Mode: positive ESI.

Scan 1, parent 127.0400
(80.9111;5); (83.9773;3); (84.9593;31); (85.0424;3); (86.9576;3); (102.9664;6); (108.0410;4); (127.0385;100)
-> Tentative composition C6H7O3+. A better scan would help confirm this. RT 0.7 min.

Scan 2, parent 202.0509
(111.0433;6) = C6H7O2+ loss of H6NNaOS; (119.9740;10); (121.9666;6); (122.0952;100) = C6H13NNa+ loss of SO3; (140.1064;26); (170.1098;6); (173.9867;6); (193.1075;7); (196.9942;8); (202.0482;31)
-> Tentatively Cyclamate, O=S(=O)(O)NC1CCCCC1 (C6H13NO3S, [M+Na]+). Likely class: Organic sulfuric acids and derivatives. A better scan would help confirm this. RT 0.8 min.
Candidates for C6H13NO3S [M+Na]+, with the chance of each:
- Cyclamate, O=S(=O)(O)NC1CCCCC1: 0.69
- other: 0.31

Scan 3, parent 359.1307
(83.0417;2); (83.0860;100) = C6H11+; (84.0907;5); (163.0756;18) = C10H11O2+; (180.0692;19) = C6H14NO3S+; (181.0746;3); (197.0443;2); (198.0826;5); (271.1235;2); (292.1729;2)
-> Tentative composition C12H27N2O6S2+. This ion alone may not settle the call. RT 0.8 min.

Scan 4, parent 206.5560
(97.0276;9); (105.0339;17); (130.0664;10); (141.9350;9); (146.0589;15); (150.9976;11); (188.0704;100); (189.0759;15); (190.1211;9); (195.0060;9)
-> Formula: undetermined. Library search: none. RT 1.0 min.

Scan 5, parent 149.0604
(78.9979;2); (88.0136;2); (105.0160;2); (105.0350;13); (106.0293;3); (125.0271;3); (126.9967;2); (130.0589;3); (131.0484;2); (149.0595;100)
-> Likely formula C9H8O2 ([M+H]+, ion C9H9O2+). RT 1.2 min.

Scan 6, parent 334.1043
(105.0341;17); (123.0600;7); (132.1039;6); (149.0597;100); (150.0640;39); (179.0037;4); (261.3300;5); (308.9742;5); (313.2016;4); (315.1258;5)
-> Candidate ion formulas, none certain: C15H16N3O6+ (score 0.17, explains 47%). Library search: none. RT 1.2 min.

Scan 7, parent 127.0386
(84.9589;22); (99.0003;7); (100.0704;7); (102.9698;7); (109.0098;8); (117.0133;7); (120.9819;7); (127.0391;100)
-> Likely inorganic or metal-containing ion. RT 1.4 min.

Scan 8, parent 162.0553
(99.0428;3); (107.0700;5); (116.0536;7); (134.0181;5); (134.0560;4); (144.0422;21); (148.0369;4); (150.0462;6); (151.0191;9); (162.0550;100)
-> Tentative composition C9H8NO2+. Possibly formed in the source. RT 1.5 min.

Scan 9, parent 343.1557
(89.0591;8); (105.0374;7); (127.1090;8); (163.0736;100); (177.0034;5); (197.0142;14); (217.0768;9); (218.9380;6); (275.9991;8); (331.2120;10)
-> Composition C20H23O5+; not identified further. A better scan would help confirm this. Some main peaks are unassigned, so the spectrum may be mixed. RT 1.9 min.

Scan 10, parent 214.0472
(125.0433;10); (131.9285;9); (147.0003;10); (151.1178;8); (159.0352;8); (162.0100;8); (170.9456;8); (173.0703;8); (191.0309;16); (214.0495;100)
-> Composition C10H9NNaO3+; not identified further. This ion alone may not settle the call. RT 2.1 min.

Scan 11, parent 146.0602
(99.0438;7); (104.0446;5); (118.0619;8); (122.0215;8); (124.0158;5); (127.0382;8); (128.0493;61) = C9H6N+ loss of H2O; (130.0523;6); (133.0555;6); (146.0600;100) = C9H8NO+ precursor
-> Tentative composition C9H8NO+. A better scan would help confirm this. RT 2.1 min.

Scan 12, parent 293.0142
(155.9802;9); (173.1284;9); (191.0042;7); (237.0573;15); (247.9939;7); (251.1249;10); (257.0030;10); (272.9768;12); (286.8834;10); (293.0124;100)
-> Tentative composition C9H10N4NaO2S2+. A better scan would help confirm this. RT 2.2 min.

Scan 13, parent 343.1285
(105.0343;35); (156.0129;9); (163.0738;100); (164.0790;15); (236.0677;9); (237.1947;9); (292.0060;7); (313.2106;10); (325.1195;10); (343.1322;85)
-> Tentative composition C18H19N2O5+. RT 2.2 min.

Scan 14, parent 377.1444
(115.0369;6); (130.0636;9); (149.0621;11); (172.0796;7); (198.0683;14); (242.0403;6) = C8H8N3O6+; (243.0892;43); (319.0314;6); (365.8506;7); (377.1433;100) = C17H21N4O6+ precursor
-> Tentatively Riboflavin, Cc1cc2nc3c(=O)[nH]c(=O)nc-3n(CC(O)C(O)C(O)CO)c2cc1C (C17H20N4O6, [M+H]+). RT 2.3 min.
Candidates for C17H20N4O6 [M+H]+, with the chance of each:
- Riboflavin, Cc1cc2nc3c(=O)[nH]c(=O)nc-3n(CC(O)C(O)C(O)CO)c2cc1C: 0.56
- Cc1ccc2c(nc3c(=O)[nH]c(=O)nc-3n2CC(O)C(O)C(O)CO)c1C: 0.06
- other: 0.38

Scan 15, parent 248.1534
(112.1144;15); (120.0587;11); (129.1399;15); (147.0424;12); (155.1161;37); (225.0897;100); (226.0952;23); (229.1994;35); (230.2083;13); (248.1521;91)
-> Fragments with one fitting formula: 129.1399 C7H17N2+. Formula: undetermined. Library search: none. RT 2.3 min.

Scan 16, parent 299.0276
(87.0975;11); (116.0263;19); (148.0515;24) = C7H6N3O+; (149.0460;15) = C6H5N4O+; (165.0908;11); (184.0065;62) = C7H6NO3S+; (185.0035;13); (212.9999;11); (247.0500;15); (299.0268;100) = C10H11N4O3S2+ precursor
-> Likely formula C10H10N4O3S2 ([M+H]+, ion C10H11N4O3S2+). A better scan would help confirm this. RT 2.4 min.

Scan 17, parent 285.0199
(92.0497;17) = C6H6N+ (*c1ccc(N)cc1); (108.0437;9) = C6H6NO+; (130.0188;5); (156.0125;100) = C6H6NO2S+ (*S(=O)(=O)c1ccc(N)cc1); (158.0087;4); (183.0754;3); (201.0065;4); (257.1064;3); (265.1490;4); (285.0198;57) = C10H10ClN4O2S+ precursor
-> [M+H]+ of C10H9ClN4O2S, probably Sulfachloropyridazine, Nc1ccc(S(=O)(=O)Nc2ccc(Cl)nn2)cc1. Likely class: Benzene and substituted derivatives. RT 2.5 min.
Candidates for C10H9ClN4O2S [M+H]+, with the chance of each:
- Sulfachloropyridazine, Nc1ccc(S(=O)(=O)Nc2ccc(Cl)nn2)cc1: 0.85
- Sulfaclozine, Nc1ccc(S(=O)(=O)Nc2cncc(Cl)n2)cc1: 0.04
- other: 0.11

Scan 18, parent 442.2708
(205.0902;4); (205.1323;11) = C12H17N2O+; (206.1174;40) = C12H16NO2+; (207.1244;5); (277.1910;5) = C16H25N2O2+; (289.0677;4); (310.0203;4); (390.1614;4); (425.2532;5); (442.2692;100) = C25H36N3O4+ precursor
-> Tentative composition C25H36N3O4+. A better scan would help confirm this. RT 2.6 min.

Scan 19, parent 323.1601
(124.0767;14) = C7H10NO+; (136.0758;16) = C8H10NO+; (137.0793;4); (164.0711;55) = C9H10NO2+; (182.0804;100) = C9H12NO3+; (183.0827;10); (262.9837;4); (305.1673;5); (321.1344;6); (323.1635;4) = C16H23N2O5+ precursor
-> Tentative composition C16H23N2O5+. RT 2.6 min.

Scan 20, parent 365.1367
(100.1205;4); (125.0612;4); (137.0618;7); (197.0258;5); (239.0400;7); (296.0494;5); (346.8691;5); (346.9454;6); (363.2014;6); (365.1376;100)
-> Tentative composition C20H22NaO5+. This ion alone may not settle the call. RT 2.7 min.

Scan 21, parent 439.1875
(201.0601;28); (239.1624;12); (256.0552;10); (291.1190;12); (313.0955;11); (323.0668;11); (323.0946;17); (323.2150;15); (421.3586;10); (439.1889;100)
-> Tentative composition C24H27N2O6+. A better scan would help confirm this. RT 2.7 min.

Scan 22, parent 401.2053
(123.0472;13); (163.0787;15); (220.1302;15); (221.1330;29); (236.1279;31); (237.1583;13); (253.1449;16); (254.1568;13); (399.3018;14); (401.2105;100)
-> Tentative composition C22H29N2O5+. A better scan would help confirm this. RT 2.7 min.

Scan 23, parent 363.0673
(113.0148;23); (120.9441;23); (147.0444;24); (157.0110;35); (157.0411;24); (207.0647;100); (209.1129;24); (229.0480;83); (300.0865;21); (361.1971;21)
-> [M+Na]+ of C15H16O9; a weak lead is Sinapoyl malate, COc1cc(C=CC(=O)OC(CC(=O)O)C(=O)O)cc(OC)c1O or something close to it. Some main peaks are unassigned, so the spectrum may be mixed. RT 2.8 min.

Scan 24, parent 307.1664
(136.0747;37) = C8H10NO+; (138.0943;25); (139.0982;17); (152.0709;17) = C8H10NO2+; (164.0716;100) = C9H10NO2+; (182.0817;76) = C9H12NO3+; (183.0836;16); (289.1502;13); (300.1490;16); (307.1624;37) = C16H23N2O4+ precursor
-> Tentative composition C16H23N2O4+. A better scan would help confirm this. RT 2.8 min.

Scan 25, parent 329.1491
(77.0078;8); (105.0358;15); (149.0608;100) = C9H9O2+; (159.0074;9); (191.0510;8); (216.9783;7); (246.0650;8); (264.0847;8); (327.1538;13); (329.1458;17) = C18H21N2O4+ precursor
-> Tentative composition C18H21N2O4+. RT 2.8 min.

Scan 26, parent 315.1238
(93.0485;2); (105.0338;10) = C7H5O+ benzoyl; (149.0590;100) = C9H9O2+ (*CCOC(=O)c1ccccc1); (150.0644;17); (215.0247;2)
-> [M+H]+ of C18H18O5, probably Diethylene glycol dibenzoate, O=C(OCCOCCOC(=O)c1ccccc1)c1ccccc1. A better scan would help confirm this. RT 2.9 min.
Candidates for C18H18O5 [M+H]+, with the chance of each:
- Diethylene glycol dibenzoate, O=C(OCCOCCOC(=O)c1ccccc1)c1ccccc1: 0.85
- other: 0.15

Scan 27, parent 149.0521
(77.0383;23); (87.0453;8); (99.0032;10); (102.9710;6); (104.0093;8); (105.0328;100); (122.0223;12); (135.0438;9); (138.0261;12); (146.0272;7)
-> Fragments with one fitting formula: 87.0453 C4H7O2+. Formula: undetermined. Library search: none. RT 3.0 min.

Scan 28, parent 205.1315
(83.0496;5) = C5H7O+; (124.0839;5); (169.0978;4); (178.1209;17) = C9H17NNaO+ loss of HCN; (179.1507;3); (187.1207;3) = C10H16N2Na+ loss of H2O; (195.0500;4); (196.1285;6); (197.0119;3); (205.1308;100) = C10H18N2NaO+ precursor
-> Composition C10H18N2NaO+; not identified further. A better scan would help confirm this. RT 3.0 min.

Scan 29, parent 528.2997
(255.2138;8) = C16H31S+; (353.1771;22) = C19H29O4S+; (412.3242;25) = C24H46NO2S+; (430.3337;13) = C27H44NO3+ loss of H2O4S; (431.3247;8); (463.2553;6) = C26H39O5S+ loss of CH7NO2; (510.2310;6); (510.2890;41) = C27H44NO6S+ loss of H2O; (511.2868;13); (528.3001;100) = C27H46NO7S+ precursor
-> Tentative composition C27H46NO7S+. RT 3.2 min.

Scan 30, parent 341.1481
(105.0339;19) = C7H5O+; (163.0743;100); (164.0828;9); (217.0793;15); (295.1292;10); (314.8980;11); (320.1683;9); (324.0514;10); (339.1067;46); (341.1478;29) = C17H22N2NaO4+ precursor
-> Tentative composition C17H22N2NaO4+. A better scan would help confirm this. RT 3.2 min.

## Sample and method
Source: Homo sapiens
Instrument: impact
Study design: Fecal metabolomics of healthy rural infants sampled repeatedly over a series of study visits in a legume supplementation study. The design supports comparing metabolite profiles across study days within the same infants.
This injection: clinical group: healthy; extract: ethanol-water (9:1); method: C18 reverse phase, ESI positive, Maxis Impact HD; material: feces; time: day 12
Study: Malawi Legume Study
Accession: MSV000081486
